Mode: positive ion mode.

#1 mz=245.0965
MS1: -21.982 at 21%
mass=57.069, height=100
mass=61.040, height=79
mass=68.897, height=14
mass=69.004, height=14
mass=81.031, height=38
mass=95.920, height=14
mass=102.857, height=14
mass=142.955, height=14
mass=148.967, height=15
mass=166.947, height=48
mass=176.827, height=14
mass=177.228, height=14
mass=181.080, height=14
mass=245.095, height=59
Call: Losses from the precursor: CH2O2 + H2O to 181.080. Low-mass fragments fit 57.069 C4H9+. Observed at 26.5 min. Collision energy 20.

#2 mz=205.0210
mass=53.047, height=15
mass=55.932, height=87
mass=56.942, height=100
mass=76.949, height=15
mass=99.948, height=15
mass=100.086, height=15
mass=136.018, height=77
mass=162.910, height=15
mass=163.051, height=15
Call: Likely inorganic or metal-containing ion. Confidence 0.65. Observed at 26.5 min. Collision energy 20.

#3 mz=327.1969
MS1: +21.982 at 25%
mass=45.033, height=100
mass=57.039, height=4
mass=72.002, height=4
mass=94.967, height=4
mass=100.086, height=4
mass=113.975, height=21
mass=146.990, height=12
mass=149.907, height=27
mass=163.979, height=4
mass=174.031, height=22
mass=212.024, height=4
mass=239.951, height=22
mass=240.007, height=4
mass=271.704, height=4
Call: Tentative formulas, best first: C18H31O3S+, score 0.09. Low-mass fragments fit 45.033 C2H5O+. Observed at 26.5 min. Collision energy 20.

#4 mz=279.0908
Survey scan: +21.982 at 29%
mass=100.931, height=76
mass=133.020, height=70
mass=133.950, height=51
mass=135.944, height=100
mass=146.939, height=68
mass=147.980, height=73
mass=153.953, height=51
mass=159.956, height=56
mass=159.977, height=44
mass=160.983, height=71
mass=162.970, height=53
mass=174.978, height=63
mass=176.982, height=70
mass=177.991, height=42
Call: Tentative composition C18H16OP+. This scan alone may not settle the call. Much of the strong signal is not assigned to this ion. Observed at 26.6 min. Collision energy 20.

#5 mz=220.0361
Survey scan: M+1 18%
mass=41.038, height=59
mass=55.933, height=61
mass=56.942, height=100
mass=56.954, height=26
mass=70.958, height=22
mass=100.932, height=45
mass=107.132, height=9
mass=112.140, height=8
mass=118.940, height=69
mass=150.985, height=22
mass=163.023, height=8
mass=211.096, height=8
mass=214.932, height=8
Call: Likely inorganic or metal-containing ion. Confidence 0.65. Observed at 26.7 min. Collision energy 20.

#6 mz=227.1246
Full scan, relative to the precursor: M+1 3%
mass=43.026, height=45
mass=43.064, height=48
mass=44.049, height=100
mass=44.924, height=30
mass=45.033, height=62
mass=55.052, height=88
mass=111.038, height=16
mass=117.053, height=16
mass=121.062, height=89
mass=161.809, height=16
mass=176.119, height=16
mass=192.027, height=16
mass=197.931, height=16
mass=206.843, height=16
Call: Low-mass fragments fit 117.053 C5H9O3+, 45.033 C2H5O+, 44.049 C2H6N+. Observed at 26.7 min. Collision energy 20.

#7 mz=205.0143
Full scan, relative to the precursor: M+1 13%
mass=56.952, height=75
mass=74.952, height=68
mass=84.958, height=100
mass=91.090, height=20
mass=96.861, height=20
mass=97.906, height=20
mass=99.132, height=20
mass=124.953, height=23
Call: Likely inorganic or metal-containing ion. Confidence 0.65. Observed at 26.7 min. Collision energy 20.

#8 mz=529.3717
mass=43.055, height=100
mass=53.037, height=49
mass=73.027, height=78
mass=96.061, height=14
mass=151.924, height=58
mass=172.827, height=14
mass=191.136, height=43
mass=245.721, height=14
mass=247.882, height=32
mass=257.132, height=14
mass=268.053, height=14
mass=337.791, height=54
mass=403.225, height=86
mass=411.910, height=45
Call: Low-mass fragments fit 73.027 C3H5O2+, 43.055 C3H7+. Observed at 26.7 min. Collision energy 20.

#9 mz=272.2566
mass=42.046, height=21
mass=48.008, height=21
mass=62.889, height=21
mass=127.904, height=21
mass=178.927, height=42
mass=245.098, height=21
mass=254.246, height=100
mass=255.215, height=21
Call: Tentative composition C16H34NO2+. Confidence 0.73. The spectrum may be mixed. Observed at 26.7 min. Collision energy 20.
Chance of each structure for C16H33NO2 [M+H]+: 3-dehydrohexadecasphinganine, CCCCCCCCCCCCCC(=O)C(N)CO (0.14); something else (0.86)
Assigned peaks: 254.246 C16H32NO+

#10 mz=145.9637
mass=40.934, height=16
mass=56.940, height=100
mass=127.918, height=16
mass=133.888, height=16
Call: Likely inorganic or metal-containing ion. Confidence 0.65. Observed at 26.8 min. Collision energy 20.

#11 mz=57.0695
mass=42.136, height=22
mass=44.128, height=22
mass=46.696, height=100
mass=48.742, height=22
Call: Tentative composition C4H9+. May be an in-source fragment. Much of the strong signal is not assigned to this ion. Observed at 26.8 min. Collision energy 20.

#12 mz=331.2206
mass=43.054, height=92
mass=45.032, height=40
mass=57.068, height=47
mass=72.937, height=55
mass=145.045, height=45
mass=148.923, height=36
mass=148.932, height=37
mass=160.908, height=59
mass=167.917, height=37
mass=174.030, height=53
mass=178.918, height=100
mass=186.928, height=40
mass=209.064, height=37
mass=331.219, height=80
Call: Low-mass fragments fit 45.032 C2H5O+, 43.054 C3H7+. Observed at 26.9 min. Collision energy 20.

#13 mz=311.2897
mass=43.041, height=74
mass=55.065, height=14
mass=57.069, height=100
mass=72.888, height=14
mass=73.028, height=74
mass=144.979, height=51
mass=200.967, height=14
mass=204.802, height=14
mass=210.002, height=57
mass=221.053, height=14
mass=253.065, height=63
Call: Low-mass fragments fit 73.028 C3H5O2+, 57.069 C4H9+. Observed at 26.9 min. Collision energy 20.

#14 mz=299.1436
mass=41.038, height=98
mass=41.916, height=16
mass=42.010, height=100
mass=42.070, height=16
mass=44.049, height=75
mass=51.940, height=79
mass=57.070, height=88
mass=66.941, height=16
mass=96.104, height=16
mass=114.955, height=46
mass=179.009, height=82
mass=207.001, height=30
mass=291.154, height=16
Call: Low-mass fragments fit 57.070 C4H9+, 44.049 C2H6N+, 41.038 C3H5+. The spectrum may be mixed. Observed at 26.9 min. Collision energy 20.

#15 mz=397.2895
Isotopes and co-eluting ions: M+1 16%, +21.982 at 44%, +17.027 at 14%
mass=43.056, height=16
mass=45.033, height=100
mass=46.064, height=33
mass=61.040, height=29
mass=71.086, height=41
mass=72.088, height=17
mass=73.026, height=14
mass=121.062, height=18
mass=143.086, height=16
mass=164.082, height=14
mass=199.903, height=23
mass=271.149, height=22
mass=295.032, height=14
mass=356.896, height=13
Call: [M+H]+ of C23H40O5; best candidate, uncertain: nonoxynol 4, CCCCCCCCCc1ccc(OCCOCCOCCOCCO)cc1. This scan alone may not settle the call. Confidence 0.52. Observed at 26.9 min. Collision energy 20.
Chance of each structure for C23H40O5 [M+H]+: nonoxynol 4, CCCCCCCCCc1ccc(OCCOCCOCCOCCO)cc1 (0.52); something else (0.48)
Assigned peaks: 43.056 C3H7+; 45.033 C2H5O+; 71.086 C5H11+; 73.026 C3H5O2+; 121.062 C8H9O+; 143.086 C11H11+

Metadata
Organism: Homo sapiens
Acquired on: Bruker TIMS tof MS
Preparation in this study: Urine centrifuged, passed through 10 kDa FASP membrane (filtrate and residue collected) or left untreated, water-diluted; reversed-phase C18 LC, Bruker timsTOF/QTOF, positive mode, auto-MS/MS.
Material: urine
Extract: FASP filtrate
Sample metadata: chromatography: Reversed phase; Bruker Intensity Solo 1.8 C18-2 (2.1 × 100 mm 1.8 μm 90 Å); factor: Metabolite peak Area; sample source: Urine
Data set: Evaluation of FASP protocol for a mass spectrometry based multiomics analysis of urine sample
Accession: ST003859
